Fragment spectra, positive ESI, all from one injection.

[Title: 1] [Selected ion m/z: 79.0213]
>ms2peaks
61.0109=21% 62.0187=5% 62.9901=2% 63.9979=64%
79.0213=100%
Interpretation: [M+H]+ of C2H6OS: Dimethyl sulfoxide, C[S+](C)[O-]. It comes off at 14.1 min.
Possible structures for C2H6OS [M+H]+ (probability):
- Dimethyl sulfoxide, C[S+](C)[O-]: 90%
- something else: 10%
Fragment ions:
- 61.0109 = C2H5S+
- 79.0213 = C2H7OS+ (precursor)

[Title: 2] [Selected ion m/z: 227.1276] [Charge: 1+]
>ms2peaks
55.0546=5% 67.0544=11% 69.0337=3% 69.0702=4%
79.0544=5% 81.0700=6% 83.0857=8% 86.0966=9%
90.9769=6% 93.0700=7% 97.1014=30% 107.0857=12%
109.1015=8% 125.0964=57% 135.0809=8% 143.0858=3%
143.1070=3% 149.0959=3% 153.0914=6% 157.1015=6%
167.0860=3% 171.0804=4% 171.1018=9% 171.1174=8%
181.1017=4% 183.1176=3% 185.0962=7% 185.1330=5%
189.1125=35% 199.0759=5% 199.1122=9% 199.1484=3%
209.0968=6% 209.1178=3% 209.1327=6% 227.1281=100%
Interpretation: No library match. No confident formula. Precursor loses C6H10O4 to 81.0700. Small ions: 171.1018 C9H15O3+, 135.0809 C9H11O+, 125.0964 C8H13O+, 109.1015 C8H13+, 107.0857 C8H11+, 97.1014 C7H13+, 93.0700 C7H9+, 86.0966 C5H12N+, 83.0857 C6H11+, 81.0700 C6H9+, 79.0544 C6H7+, 69.0702 C5H9+, 69.0337 C4H5O+, 67.0544 C5H7+, 55.0546 C4H7+. It comes off at 14.3 min.

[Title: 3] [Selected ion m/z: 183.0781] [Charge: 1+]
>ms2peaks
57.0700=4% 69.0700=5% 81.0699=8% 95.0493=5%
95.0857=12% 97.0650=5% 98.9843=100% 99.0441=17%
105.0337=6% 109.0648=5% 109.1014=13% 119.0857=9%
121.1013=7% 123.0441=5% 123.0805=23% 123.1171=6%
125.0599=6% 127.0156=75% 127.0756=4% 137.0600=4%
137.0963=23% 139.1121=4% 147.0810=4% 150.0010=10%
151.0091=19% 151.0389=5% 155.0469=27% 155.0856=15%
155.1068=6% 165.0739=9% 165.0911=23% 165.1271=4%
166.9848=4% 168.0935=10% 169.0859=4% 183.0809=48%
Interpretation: [M+H]+ of C6H15O4P; probably Triethyl phosphate, CCOP(=O)(OCC)OCC or a near isomer. It comes off at 14.2 min.
Possible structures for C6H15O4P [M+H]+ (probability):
- Triethyl phosphate, CCOP(=O)(OCC)OCC: 49%
- something else: 51%
Fragment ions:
- 69.0700 = C5H9+
- 81.0699 = C6H9+
- 95.0493 = C6H7O+
- 97.0650 = C6H9O+
- 98.9843 = H4O4P+
- 127.0156 = C2H8O4P+
- 155.0469 = C4H12O4P+

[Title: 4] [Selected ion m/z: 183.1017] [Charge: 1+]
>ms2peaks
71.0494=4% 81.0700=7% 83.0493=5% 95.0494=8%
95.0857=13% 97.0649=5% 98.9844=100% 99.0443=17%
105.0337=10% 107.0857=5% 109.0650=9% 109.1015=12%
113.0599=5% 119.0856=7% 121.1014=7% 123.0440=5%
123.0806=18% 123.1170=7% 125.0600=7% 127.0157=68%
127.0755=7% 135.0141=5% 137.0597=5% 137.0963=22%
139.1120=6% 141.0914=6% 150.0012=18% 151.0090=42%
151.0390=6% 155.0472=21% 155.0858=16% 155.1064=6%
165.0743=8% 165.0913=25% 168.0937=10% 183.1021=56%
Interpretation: C10H15O3+; most likely C10H14O3 as [M+H]+. No structure assigned. It comes off at 14.2 min.

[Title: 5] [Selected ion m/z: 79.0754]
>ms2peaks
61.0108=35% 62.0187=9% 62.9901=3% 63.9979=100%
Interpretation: Ion formula probably C3H11O2+. This ion alone may not settle the call. It comes off at 14.1 min.

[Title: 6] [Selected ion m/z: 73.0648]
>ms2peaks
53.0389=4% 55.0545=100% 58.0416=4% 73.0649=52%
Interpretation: C4H9O+; most likely C4H8O as [M+H]+. No structure assigned. It comes off at 14.3 min.
Possible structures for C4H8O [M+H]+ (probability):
- Butanone, CCC(C)=O: 47%
- 2-methylpropanal, CC(C)C=O: 11%
- something else: 42%
Fragment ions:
- 55.0545 = C4H7+
- 73.0649 = C4H9O+ (precursor)

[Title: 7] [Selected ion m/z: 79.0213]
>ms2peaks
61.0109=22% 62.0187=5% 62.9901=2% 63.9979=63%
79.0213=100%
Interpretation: [M+H]+ of C2H6OS: Dimethyl sulfoxide, C[S+](C)[O-]. It comes off at 14.3 min.
Possible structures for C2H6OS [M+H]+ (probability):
- Dimethyl sulfoxide, C[S+](C)[O-]: 90%
- something else: 10%
Fragment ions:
- 61.0109 = C2H5S+
- 79.0213 = C2H7OS+ (precursor)

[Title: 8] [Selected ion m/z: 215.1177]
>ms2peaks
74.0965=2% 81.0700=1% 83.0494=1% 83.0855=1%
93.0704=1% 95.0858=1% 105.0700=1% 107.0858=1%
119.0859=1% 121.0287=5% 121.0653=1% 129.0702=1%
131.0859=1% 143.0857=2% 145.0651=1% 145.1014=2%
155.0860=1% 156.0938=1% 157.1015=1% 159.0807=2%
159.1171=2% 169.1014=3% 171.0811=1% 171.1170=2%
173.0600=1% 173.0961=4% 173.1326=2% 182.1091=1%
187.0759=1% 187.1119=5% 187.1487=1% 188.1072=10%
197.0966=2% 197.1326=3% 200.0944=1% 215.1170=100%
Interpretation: C13H15N2O+; most likely C13H14N2O as [M+H]+. No structure assigned. It comes off at 14.3 min.

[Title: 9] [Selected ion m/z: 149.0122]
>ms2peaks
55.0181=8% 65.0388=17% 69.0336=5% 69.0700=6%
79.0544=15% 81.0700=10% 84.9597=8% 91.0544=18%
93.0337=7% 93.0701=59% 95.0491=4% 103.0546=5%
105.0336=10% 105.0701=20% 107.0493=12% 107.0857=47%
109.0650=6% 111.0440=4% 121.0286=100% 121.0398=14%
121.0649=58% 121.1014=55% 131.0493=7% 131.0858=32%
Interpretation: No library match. No confident formula. Small ions: 69.0336 C4H5O+, 55.0181 C3H3O+. It comes off at 14.3 min.

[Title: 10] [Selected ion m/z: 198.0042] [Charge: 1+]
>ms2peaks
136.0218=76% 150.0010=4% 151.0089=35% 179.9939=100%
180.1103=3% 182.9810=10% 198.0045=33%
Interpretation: C8H8NOS2+; most likely C8H7NOS2 as [M+H]+. No structure assigned. It comes off at 14.2 min.
Possible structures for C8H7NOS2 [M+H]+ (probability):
- 2-methylsulfinyl-1,3-benzothiazole, CS(=O)c1nc2ccccc2s1 (in silico): 21%
- something else: 79%
Fragment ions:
- 136.0218 = C7H6NS+
- 151.0089 = C7H5NOS+•
- 179.9939 = C8H6NS2+
- 182.9810 = C7H5NOS2+•
- 198.0045 = C8H8NOS2+ (precursor)

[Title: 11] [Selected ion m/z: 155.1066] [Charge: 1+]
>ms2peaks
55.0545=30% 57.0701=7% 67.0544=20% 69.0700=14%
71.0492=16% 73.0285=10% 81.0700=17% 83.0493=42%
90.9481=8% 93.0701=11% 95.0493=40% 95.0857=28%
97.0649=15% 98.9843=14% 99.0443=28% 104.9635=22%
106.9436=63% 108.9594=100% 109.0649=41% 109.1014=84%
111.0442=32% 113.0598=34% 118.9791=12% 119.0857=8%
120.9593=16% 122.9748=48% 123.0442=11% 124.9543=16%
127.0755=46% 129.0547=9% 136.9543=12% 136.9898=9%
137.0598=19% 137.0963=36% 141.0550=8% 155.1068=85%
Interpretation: C9H15O2+; most likely C9H14O2 as [M+H]+. No structure assigned. It comes off at 14.1 min.
Fragment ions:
- 55.0545 = C4H7+
- 57.0701 = C4H9+
- 67.0544 = C5H7+
- 69.0700 = C5H9+
- 71.0492 = C4H7O+
- 73.0285 = C3H5O2+
- 81.0700 = C6H9+
- 83.0493 = C5H7O+
- 93.0701 = C7H9+
- 95.0493 = C6H7O+
- 95.0857 = C7H11+
- 97.0649 = C6H9O+
- 99.0443 = C5H7O2+
- 109.0649 = C7H9O+
- 109.1014 = C8H13+
- 111.0442 = C6H7O2+
- 113.0598 = C6H9O2+
- 119.0857 = C9H11+
- 127.0755 = C7H11O2+
- 137.0963 = C9H13O+
- 155.1068 = C9H15O2+ (precursor)

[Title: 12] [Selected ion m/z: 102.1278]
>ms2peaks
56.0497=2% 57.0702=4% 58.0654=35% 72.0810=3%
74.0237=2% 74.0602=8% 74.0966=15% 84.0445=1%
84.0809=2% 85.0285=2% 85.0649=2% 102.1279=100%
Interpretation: [M+H]+ of C6H15N; best candidate, uncertain: Triethylamine, CCN(CC)CC. It comes off at 14.2 min.
Possible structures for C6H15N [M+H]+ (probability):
- Triethylamine, CCN(CC)CC: 55%
- something else: 45%
Fragment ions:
- 57.0702 = C4H9+
- 58.0654 = C3H8N+
- 72.0810 = C4H10N+
- 74.0966 = C4H12N+
- 102.1279 = C6H16N+ (precursor)

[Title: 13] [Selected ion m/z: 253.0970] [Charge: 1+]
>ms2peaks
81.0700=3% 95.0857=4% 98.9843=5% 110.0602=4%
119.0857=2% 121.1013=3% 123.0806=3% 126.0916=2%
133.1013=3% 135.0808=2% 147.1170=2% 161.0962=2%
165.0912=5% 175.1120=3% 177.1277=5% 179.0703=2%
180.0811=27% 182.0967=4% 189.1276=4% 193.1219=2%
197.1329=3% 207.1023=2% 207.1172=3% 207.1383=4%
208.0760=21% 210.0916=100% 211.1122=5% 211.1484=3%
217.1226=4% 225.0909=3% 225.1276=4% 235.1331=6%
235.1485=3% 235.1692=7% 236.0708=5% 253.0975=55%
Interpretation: Tentatively 2-Hydroxycarbamazepine, NC(=O)N1c2ccccc2C=Cc2cc(O)ccc21 or a related isomer (C15H12N2O2, [M+H]+). It comes off at 14.3 min.
Possible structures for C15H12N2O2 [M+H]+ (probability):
- Oxcarbazepine, NC(=O)N1c2ccccc2CC(=O)c2ccccc21: 30%
- NC(=O)N1C2=CC3OC3C=C2C=Cc2ccccc21: 11%
- Carbamazepine-10,11-epoxide, NC(=O)N1c2ccccc2C2OC2c2ccccc21: 10%
- 2-Hydroxycarbamazepine, NC(=O)N1c2ccccc2C=Cc2cc(O)ccc21: 7%
- 3-Hydroxycarbamazepine, NC(=O)N1c2ccccc2C=Cc2ccc(O)cc21: 6%
- something else: 36%
Fragment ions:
- 110.0602 = C6H8NO+
- 180.0811 = C13H10N+
- 182.0967 = C13H12N+
- 208.0760 = C14H10NO+
- 210.0916 = C14H12NO+
- 236.0708 = C15H10NO2+
- 253.0975 = C15H13N2O2+ (precursor)

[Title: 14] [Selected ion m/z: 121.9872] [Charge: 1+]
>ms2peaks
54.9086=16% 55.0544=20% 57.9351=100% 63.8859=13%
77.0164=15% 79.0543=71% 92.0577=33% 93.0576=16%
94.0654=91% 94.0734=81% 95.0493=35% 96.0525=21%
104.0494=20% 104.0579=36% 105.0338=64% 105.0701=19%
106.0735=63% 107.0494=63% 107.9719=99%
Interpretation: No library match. No confident formula. It comes off at 14.3 min.

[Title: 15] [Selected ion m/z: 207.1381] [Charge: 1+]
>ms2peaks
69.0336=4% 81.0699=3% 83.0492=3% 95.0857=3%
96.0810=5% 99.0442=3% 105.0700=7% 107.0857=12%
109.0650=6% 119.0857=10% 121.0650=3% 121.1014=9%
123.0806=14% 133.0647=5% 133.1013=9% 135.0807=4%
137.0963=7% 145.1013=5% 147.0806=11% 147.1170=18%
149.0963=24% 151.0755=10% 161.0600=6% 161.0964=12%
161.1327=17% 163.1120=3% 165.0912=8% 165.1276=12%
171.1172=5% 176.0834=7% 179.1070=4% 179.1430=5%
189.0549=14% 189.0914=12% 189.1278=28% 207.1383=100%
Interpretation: C13H19O2+; most likely C13H18O2 as [M+H]+. No structure assigned. It comes off at 14.1 min.
Possible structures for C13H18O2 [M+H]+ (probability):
- 4-Oxo-b-ionone, CC(=O)C=CC1=C(C)C(=O)CCC1(C)C: 7%
- CC1=CCC2(O1)C(C)=CC(=O)CC2(C)C: 6%
- 3,5,5-trimethyl-4-[(E)-3-oxobut-1-enyl]cyclohex-3-en-1-one, CC(=O)C=CC1=C(C)CC(=O)CC1(C)C: 5%
- something else: 82%
Fragment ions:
- 69.0336 = C4H5O+
- 81.0699 = C6H9+
- 83.0492 = C5H7O+
- 95.0857 = C7H11+
- 99.0442 = C5H7O2+
- 105.0700 = C8H9+
- 107.0857 = C8H11+
- 109.0650 = C7H9O+
- 119.0857 = C9H11+
- 121.0650 = C8H9O+
- 121.1014 = C9H13+
- 123.0806 = C8H11O+
- 133.0647 = C9H9O+
- 133.1013 = C10H13+
- 135.0807 = C9H11O+
- 137.0963 = C9H13O+
- 145.1013 = C11H13+
- 147.0806 = C10H11O+
- 147.1170 = C11H15+
- 149.0963 = C10H13O+
- 151.0755 = C9H11O2+
- 161.0964 = C11H13O+
- 161.1327 = C12H17+
- 163.1120 = C11H15O+
- 165.0912 = C10H13O2+
- 165.1276 = C11H17O+
- 171.1172 = C13H15+
- 179.1070 = C11H15O2+
- 179.1430 = C12H19O+
- 189.1278 = C13H17O+
- 207.1383 = C13H19O2+ (precursor)

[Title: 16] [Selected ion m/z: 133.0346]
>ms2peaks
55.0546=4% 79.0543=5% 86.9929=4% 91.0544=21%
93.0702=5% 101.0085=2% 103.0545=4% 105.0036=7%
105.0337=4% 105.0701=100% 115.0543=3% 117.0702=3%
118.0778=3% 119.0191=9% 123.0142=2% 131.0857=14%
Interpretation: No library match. No confident formula. It comes off at 14.2 min.

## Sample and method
Instrument: Q Exactive HF
Preparation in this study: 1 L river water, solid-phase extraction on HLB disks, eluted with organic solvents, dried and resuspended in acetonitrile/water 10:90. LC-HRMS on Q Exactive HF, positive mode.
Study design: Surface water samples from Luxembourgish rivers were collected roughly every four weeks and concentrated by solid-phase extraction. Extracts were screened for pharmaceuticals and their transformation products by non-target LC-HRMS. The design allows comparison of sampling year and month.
Material: river surface water
Extract: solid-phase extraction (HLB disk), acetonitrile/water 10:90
Method: LC-HRMS Q Exactive HF, positive mode
Setting: river, Luxembourg monitoring
Project: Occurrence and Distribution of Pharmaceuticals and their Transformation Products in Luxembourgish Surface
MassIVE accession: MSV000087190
